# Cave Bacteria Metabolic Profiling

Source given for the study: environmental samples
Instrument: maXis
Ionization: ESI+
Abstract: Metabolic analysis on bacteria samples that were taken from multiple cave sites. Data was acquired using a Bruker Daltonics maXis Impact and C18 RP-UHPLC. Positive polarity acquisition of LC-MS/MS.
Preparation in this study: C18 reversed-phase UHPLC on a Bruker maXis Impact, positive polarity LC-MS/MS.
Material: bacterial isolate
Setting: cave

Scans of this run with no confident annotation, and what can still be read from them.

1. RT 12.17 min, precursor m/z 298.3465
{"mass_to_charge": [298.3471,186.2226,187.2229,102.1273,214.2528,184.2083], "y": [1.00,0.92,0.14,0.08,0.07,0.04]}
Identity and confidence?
Ion formula probably C20H44N+. A better scan would help confirm this. (p = 0.65).
Peaks:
m/z 298.3471 C20H44N+ precursor
m/z 214.2528 C14H32N+ loss of C6H12
m/z 186.2226 C12H28N+
m/z 184.2083 C12H26N+
m/z 102.1273 C6H16N+

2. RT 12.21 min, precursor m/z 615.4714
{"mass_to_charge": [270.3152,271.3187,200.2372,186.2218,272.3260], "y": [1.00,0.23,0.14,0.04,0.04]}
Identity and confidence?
Tentative formulas, best first: C37H63N2O5+ (65% of fragment height). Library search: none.

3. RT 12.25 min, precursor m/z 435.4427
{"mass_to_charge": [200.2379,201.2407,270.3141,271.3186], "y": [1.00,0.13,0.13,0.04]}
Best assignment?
Tentative formulas, best first: C27H55N4+ (71% of fragment height). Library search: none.

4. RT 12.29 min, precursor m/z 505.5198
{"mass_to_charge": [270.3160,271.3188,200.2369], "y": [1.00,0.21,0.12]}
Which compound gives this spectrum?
Tentative formulas, best first: C32H65N4+ (57% of fragment height). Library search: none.

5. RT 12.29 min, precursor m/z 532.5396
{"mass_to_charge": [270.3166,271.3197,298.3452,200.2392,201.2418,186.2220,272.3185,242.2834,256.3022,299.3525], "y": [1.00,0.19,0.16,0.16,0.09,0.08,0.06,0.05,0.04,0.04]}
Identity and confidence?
Tentative formulas, best first: C36H70NO+ (53% of fragment height). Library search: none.

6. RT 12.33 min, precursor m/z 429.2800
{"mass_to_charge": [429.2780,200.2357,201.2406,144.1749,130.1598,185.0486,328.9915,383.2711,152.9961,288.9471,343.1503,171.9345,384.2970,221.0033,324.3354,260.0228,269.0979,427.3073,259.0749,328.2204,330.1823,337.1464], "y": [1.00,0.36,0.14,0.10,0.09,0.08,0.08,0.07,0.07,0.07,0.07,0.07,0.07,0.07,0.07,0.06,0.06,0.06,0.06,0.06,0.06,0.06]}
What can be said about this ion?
Low-mass fragments fit 144.1749 C9H22N+, 130.1598 C8H20N+. No confident formula. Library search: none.

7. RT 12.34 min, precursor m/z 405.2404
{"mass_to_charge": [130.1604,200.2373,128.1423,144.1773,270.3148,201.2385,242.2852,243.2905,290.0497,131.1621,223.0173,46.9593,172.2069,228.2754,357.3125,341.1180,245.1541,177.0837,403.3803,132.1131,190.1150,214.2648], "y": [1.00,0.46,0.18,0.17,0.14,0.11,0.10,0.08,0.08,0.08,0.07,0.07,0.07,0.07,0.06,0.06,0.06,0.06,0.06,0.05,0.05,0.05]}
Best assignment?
Low-mass fragments fit 172.2069 C11H26N+, 132.1131 C5H14N3O+, 130.1604 C8H20N+, 128.1423 C8H18N+. No confident formula. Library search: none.

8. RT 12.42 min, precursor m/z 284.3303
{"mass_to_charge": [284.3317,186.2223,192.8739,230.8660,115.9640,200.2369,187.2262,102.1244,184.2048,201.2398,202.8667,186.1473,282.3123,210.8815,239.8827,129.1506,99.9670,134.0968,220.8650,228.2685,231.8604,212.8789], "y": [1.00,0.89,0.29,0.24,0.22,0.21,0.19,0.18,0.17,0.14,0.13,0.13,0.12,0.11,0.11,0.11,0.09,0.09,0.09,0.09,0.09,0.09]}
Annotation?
Ion formula probably C19H42N+.

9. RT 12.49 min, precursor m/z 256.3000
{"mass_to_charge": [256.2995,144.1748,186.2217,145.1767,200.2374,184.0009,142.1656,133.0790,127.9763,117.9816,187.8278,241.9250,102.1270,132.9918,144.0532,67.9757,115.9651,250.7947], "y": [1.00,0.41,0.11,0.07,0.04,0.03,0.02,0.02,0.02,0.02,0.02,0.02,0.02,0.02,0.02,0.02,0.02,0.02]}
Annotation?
Ion formula probably C17H38N+. (p = 0.81).
Peaks:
m/z 256.2995 C17H38N+ precursor
m/z 200.2374 C13H30N+ loss of C4H8
m/z 186.2217 C12H28N+ loss of C5H10
m/z 144.1748 C9H22N+
m/z 102.1270 C6H16N+

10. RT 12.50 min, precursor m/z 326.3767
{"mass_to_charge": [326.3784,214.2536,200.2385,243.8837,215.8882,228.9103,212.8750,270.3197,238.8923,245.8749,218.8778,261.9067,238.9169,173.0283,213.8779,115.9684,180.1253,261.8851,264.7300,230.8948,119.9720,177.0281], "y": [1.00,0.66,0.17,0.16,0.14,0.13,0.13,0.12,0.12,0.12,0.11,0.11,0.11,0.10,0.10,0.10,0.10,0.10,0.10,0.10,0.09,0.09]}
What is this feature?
Ion formula probably C22H48N+.

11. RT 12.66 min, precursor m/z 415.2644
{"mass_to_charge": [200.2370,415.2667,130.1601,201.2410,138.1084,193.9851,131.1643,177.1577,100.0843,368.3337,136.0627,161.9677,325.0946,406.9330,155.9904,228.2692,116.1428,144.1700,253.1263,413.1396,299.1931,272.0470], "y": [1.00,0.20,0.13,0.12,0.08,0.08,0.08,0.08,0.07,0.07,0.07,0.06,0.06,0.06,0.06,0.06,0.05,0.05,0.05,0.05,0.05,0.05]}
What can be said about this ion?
Low-mass fragments fit 130.1601 C8H20N+, 116.1428 C7H18N+. No confident formula. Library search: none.

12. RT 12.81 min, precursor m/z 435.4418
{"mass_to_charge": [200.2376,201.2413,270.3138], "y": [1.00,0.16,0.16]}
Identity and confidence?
Tentative formulas, best first: C27H55N4+ (61% of fragment height). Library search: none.

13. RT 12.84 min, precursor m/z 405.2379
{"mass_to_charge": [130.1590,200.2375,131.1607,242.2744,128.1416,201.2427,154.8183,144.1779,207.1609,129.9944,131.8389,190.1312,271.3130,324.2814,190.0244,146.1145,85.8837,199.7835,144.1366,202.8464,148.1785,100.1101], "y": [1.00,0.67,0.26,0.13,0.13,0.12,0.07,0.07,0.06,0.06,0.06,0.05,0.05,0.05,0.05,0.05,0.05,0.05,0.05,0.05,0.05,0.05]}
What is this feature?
Low-mass fragments fit 130.1590 C8H20N+, 128.1416 C8H18N+. No confident formula. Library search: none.

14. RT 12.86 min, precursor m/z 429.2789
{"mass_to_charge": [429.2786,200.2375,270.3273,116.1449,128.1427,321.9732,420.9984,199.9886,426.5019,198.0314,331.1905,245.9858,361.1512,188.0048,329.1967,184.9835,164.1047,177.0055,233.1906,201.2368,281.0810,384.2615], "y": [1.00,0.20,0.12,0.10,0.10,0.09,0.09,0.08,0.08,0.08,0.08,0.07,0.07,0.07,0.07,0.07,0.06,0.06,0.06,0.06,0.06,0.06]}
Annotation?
Low-mass fragments fit 128.1427 C8H18N+, 116.1449 C7H18N+. No confident formula. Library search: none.

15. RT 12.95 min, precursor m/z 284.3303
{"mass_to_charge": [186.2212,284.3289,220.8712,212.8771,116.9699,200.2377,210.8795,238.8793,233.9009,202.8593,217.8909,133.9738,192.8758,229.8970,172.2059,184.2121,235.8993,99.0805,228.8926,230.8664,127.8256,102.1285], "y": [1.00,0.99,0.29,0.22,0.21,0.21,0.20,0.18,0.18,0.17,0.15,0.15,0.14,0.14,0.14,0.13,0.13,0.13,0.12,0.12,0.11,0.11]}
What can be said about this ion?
Ion formula probably C19H42N+. Some main peaks are unassigned, so the spectrum may be mixed.

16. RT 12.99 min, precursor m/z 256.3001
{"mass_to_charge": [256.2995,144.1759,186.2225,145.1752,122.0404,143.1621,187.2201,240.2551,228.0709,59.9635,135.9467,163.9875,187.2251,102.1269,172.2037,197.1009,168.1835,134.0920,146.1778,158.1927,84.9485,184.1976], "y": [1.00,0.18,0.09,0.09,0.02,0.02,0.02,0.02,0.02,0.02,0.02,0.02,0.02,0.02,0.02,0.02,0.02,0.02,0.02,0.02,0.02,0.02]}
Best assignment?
Ion formula probably C17H38N+. (p = 0.84).
Peaks:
m/z 256.2995 C17H38N+ precursor
m/z 186.2225 C12H28N+ loss of C5H10
m/z 144.1759 C9H22N+
m/z 102.1269 C6H16N+

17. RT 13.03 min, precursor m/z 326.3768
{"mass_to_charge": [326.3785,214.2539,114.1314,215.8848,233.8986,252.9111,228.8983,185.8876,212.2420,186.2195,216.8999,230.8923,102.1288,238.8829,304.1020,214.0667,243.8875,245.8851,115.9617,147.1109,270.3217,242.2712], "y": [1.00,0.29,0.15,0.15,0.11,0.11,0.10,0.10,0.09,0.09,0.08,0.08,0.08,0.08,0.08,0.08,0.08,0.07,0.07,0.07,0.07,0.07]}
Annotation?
Ion formula probably C22H48N+.

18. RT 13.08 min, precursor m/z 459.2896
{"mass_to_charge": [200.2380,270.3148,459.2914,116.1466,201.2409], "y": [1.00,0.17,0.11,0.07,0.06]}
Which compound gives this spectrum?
Tentative formulas, best first: C23H43N2O5S+ (55% of fragment height). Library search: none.

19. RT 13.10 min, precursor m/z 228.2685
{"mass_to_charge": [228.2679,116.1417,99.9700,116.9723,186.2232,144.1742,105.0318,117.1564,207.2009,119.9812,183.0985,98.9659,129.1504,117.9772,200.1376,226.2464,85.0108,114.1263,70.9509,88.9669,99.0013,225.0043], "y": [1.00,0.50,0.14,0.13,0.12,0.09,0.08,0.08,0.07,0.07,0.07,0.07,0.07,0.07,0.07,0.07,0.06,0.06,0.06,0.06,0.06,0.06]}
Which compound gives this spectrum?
Ion formula probably C15H34N+.

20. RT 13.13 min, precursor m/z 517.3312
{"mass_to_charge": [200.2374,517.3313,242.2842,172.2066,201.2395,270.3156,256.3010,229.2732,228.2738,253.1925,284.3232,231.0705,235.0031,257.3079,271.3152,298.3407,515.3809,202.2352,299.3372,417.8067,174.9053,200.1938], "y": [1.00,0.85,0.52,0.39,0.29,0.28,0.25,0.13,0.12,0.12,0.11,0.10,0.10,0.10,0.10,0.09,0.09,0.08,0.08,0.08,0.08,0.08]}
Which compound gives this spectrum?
Low-mass fragments fit 172.2066 C11H26N+. Tentative formulas, best first: C26H49N2O6S+ (52% of fragment height). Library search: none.

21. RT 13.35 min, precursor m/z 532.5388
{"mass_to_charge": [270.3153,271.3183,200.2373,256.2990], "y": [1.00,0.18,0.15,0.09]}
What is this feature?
Tentative formulas, best first: C36H70NO+ (47% of fragment height). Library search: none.

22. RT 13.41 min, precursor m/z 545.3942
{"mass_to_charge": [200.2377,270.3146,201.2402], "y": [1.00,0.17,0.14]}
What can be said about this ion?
Tentative formulas, best first: C32H53N2O5+ (69% of fragment height). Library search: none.
